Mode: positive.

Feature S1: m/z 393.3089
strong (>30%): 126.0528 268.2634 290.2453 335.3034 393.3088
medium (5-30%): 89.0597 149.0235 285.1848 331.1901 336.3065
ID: Tentatively Myristamidopropyl betaine, CCCCCCCCCCCCCC(=O)NCCC[N+](C)(C)CC(=O)[O-] or a related isomer (C21H42N2O3, [M+Na]+). Likely class: Carboxylic acids and derivatives. Estimated probability 0.67. RT = 4.8 min.
Possible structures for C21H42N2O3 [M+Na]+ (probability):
- 67% Myristamidopropyl betaine, CCCCCCCCCCCCCC(=O)NCCC[N+](C)(C)CC(=O)[O-]
- 33% something else
Annotated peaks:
- 393.3088 C21H42N2NaO3+ (precursor)
- 335.3034 C19H40N2NaO+
- 290.2453 C17H33NNaO+
- 268.2634 C17H34NO+
- 126.0528 C4H9NNaO2+

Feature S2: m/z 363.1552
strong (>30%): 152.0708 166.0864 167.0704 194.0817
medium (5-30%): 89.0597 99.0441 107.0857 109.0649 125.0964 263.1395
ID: Ion C18H23N2O6+, likely [M+H]+ of C18H22N2O6; structure open. A better scan would help confirm this. Estimated probability 0.87. RT = 2.8 min.
Annotated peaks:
- 263.1395 C14H19N2O3+
- 194.0817 C10H12NO3+
- 167.0704 C9H11O3+
- 166.0864 C9H12NO2+
- 152.0708 C8H10NO2+
- 125.0964 C8H13O+
- 109.0649 C7H9O+
- 107.0857 C8H11+
- 99.0441 C5H7O2+
- 89.0597 C4H9O2+

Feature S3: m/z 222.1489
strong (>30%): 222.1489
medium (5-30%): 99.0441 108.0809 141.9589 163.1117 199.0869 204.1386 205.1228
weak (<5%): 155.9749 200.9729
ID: Best ion formula, uncertain: C13H20NO2+. Estimated probability 0.67. RT = 2.5 min.
Annotated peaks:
- 222.1489 C13H20NO2+ (precursor)
- 205.1228 C13H17O2+
- 204.1386 C13H18NO+
- 163.1117 C11H15O+
- 108.0809 C7H10N+
- 99.0441 C5H7O2+

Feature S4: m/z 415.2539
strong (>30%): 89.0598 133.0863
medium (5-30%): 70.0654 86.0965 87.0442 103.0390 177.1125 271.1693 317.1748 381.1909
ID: [M+H]+ of C18H38O10, probably Nonaethylene glycol, OCCOCCOCCOCCOCCOCCOCCOCCOCCO. Estimated probability 0.71. RT = 2.5 min.
Possible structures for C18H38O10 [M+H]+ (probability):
- 71% Nonaethylene glycol, OCCOCCOCCOCCOCCOCCOCCOCCOCCO
- 29% something else
Annotated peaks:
- 177.1125 C8H17O4+ (*CCOCCOCCOCCO)
- 133.0863 C6H13O3+ (*CCOCCOCCO)
- 103.0390 C4H7O3+
- 89.0598 C4H9O2+ (*CCOCCO)
- 87.0442 C4H7O2+

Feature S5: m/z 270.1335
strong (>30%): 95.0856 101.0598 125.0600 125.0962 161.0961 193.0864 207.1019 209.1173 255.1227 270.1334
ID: Best ion formula, uncertain: C13H20NO5+. Estimated probability 0.81. RT = 3.0 min.
Annotated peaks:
- 270.1334 C13H20NO5+ (precursor)
- 209.1173 C12H17O3+
- 207.1019 C12H15O3+
- 193.0864 C11H13O3+
- 161.0961 C11H13O+
- 125.0962 C8H13O+
- 125.0600 C7H9O2+
- 101.0598 C5H9O2+
- 95.0856 C7H11+

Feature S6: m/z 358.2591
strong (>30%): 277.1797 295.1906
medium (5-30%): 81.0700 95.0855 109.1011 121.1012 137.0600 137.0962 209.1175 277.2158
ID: Best ion formula, uncertain: C19H36NO5+. Estimated probability 0.82. RT = 4.4 min.
Annotated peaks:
- 295.1906 C17H27O4+
- 277.2158 C18H29O2+
- 277.1797 C17H25O3+
- 137.0962 C9H13O+
- 137.0600 C8H9O2+
- 121.1012 C9H13+
- 109.1011 C8H13+
- 95.0855 C7H11+
- 81.0700 C6H9+

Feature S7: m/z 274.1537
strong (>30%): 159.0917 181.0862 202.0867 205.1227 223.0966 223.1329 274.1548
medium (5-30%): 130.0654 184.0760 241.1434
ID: By mass alone: 159.0917 C10H11N2+, 130.0654 C9H8N+. Commonly read as 159.0917 (tryptophan immonium), 130.0654 (indole methylene), though other structures fit. RT = 2.5 min

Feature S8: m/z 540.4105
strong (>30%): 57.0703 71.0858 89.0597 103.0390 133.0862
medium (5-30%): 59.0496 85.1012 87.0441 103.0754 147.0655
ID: Tentatively CCCCCCCCCCCCCOCCOCCOCCOCCOCCOCCOCC(=O)O or a related isomer (C27H54O9, [M+NH4]+). Likely class: Carboxylic acids and derivatives. Estimated probability 0.68. RT = 6.0 min.
Possible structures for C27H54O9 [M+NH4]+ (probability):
- 68% CCCCCCCCCCCCCOCCOCCOCCOCCOCCOCCOCC(=O)O
- 32% something else
Annotated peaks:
- 147.0655 C6H11O4+
- 133.0862 C6H13O3+
- 103.0754 C5H11O2+
- 103.0390 C4H7O3+
- 89.0597 C4H9O2+
- 87.0441 C4H7O2+
- 85.1012 C6H13+
- 71.0858 C5H11+
- 59.0496 C3H7O+
- 57.0703 C4H9+

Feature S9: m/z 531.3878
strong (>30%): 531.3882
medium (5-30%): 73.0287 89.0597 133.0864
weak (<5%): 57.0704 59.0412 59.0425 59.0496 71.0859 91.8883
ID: Composition C27H56NaO8+; not identified further. Another ion of the same compound would help confirm this. RT = 6.0 min

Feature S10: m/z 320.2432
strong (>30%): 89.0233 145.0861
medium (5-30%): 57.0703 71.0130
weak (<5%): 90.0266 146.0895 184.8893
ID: [M+NH4]+ of C16H30O5; best candidate, uncertain: dibutyl 2-butoxybutanedioate, CCCCOC(=O)CC(OCCCC)C(=O)OCCCC. Estimated probability 0.55. RT = 6.2 min.
Possible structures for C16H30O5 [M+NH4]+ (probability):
- 55% dibutyl 2-butoxybutanedioate, CCCCOC(=O)CC(OCCCC)C(=O)OCCCC
- 15% bis(2-methylpropyl) 2-(2-methylpropoxy)butanedioate, CC(C)COC(=O)CC(OCC(C)C)C(=O)OCC(C)C
- 4% bis(2-methylpropyl) 2-butoxybutanedioate, CCCCOC(CC(=O)OCC(C)C)C(=O)OCC(C)C
- 26% something else
Annotated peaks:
- 145.0861 C7H13O3+
- 89.0233 C3H5O3+
- 71.0130 C3H3O2+
- 57.0703 C4H9+

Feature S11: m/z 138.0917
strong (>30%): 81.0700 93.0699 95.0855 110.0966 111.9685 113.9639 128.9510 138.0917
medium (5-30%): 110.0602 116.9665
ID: Composition C8H12NO+; not identified further. Estimated probability 0.92. RT = 2.6 min.
Annotated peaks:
- 138.0917 C8H12NO+ (precursor)
- 110.0966 C7H12N+
- 110.0602 C6H8NO+
- 95.0855 C7H11+
- 93.0699 C7H9+
- 81.0700 C6H9+

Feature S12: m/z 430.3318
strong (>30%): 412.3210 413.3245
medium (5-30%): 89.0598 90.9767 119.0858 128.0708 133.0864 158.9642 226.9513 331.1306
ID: Ion C27H44NO3+, likely [M+H]+ of C27H43NO3; structure open. Estimated probability 0.84. RT = 4.7 min.
Annotated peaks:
- 412.3210 C27H42NO2+
- 128.0708 C6H10NO2+
- 119.0858 C9H11+

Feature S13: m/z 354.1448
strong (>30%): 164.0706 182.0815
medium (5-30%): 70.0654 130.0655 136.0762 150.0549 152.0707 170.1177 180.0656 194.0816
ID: Ion C19H20N3O4+, likely [M+H]+ of C19H19N3O4; structure open. Estimated probability 0.72. RT = 2.5 min.
Possible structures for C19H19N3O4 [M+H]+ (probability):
- 12% Cc1ncc(CO)c(C2NC(C(=O)O)Cc3c2[nH]c2ccccc32)c1O
- 88% something else
Annotated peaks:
- 194.0816 C10H12NO3+
- 182.0815 C9H12NO3+
- 180.0656 C9H10NO3+
- 164.0706 C9H10NO2+
- 152.0707 C8H10NO2+
- 150.0549 C8H8NO2+
- 136.0762 C8H10NO+
- 130.0655 C9H8N+
- 70.0654 C4H8N+

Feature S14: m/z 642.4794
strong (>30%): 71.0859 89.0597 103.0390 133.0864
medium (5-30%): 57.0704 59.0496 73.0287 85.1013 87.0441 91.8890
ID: Tentatively CCCCCCCCCCCCCCOCCOCCOCCOCCOCCOCCOCCOCCOCC(=O)O or a related isomer (C32H64O11, [M+NH4]+). Likely class: Carboxylic acids and derivatives. Estimated probability 0.52. RT = 6.6 min.
Possible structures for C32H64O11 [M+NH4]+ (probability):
- 52% CCCCCCCCCCCCCCOCCOCCOCCOCCOCCOCCOCCOCCOCC(=O)O
- 6% CCCCCCCCCCOCCOCCOCCOCCOCCOCCOCCOCCOCC(=O)OC(C)(C)C
- 42% something else
Annotated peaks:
- 133.0864 C6H13O3+
- 103.0390 C4H7O3+
- 89.0597 C4H9O2+
- 87.0441 C4H7O2+
- 85.1013 C6H13+
- 73.0287 C3H5O2+
- 71.0859 C5H11+
- 59.0496 C3H7O+
- 57.0704 C4H9+

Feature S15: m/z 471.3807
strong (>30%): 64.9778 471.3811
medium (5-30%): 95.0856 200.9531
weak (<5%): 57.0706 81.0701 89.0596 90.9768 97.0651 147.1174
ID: By mass alone: 147.1174 C11H15+, 97.0651 C6H9O+, 95.0856 C7H11+, 89.0596 C4H9O2+, 81.0701 C6H9+. RT = 7.0 min

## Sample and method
Organism: Homo sapiens
Mass spectrometer: Q Exactive
Study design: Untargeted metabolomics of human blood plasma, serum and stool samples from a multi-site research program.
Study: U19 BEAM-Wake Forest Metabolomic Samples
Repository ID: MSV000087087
